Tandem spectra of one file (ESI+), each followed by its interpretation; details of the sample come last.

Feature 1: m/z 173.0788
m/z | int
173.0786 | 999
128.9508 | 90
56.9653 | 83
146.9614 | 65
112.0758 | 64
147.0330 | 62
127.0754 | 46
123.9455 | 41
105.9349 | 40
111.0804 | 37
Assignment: Ion formula probably C6H14NaO4+. A better scan would help confirm this. It comes off at 25 s.

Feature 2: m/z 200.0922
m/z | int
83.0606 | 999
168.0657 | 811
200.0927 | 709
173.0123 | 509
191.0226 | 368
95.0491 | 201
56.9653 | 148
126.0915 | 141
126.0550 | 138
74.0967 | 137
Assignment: Composition C9H14NO4+; not identified further. It comes off at 25 s.

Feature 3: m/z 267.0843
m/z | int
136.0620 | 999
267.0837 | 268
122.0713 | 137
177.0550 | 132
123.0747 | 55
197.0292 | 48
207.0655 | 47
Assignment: Ion formula probably C11H16NaO6+. May be an in-source fragment. Much of the strong signal is not assigned to this ion. It comes off at 25 s.

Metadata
Organism: Homo sapiens
Mass spectrometer: Q Exactive
Method: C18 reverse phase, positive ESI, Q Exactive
Material: oral cavity swab
Extract: ethanol-water (9:1)
Time: day 5
Repository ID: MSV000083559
